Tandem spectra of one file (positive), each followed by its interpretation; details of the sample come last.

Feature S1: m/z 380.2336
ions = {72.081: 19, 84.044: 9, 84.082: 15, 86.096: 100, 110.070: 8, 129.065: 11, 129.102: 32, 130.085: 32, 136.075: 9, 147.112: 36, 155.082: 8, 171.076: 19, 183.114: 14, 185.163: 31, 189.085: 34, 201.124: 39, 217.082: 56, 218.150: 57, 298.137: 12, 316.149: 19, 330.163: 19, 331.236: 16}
Fragments with one fitting formula: 86.096 C5H12N+, 84.082 C5H10N+, 84.044 C4H6NO+, 72.081 C4H10N+. Commonly read as 86.096 (leucine or isoleucine immonium), 84.082 (lysine or pipecolate immonium), though other structures fit. Observed at 2.9 min.

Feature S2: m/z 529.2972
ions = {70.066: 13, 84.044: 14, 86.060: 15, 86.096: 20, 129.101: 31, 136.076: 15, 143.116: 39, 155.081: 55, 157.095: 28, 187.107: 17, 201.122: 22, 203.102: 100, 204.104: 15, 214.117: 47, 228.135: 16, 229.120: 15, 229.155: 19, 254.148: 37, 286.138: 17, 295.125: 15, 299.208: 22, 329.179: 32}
Fragments with one fitting formula: 86.096 C5H12N+, 86.060 C4H8NO+, 84.044 C4H6NO+, 70.066 C4H8N+. Commonly read as 86.096 (leucine or isoleucine immonium), though other structures fit. Observed at 2.8 min.

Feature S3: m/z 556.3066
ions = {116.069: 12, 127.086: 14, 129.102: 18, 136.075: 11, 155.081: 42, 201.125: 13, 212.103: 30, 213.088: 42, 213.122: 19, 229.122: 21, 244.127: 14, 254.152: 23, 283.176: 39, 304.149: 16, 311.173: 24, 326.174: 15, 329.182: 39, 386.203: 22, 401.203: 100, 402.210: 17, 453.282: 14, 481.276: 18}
Neutral losses: C2H5NO2 to 481.276. Observed at 2.9 min.

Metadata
Species: Acinonyx jubatus
Instrument: maXis
This injection: health: healthy; material: feces
Study: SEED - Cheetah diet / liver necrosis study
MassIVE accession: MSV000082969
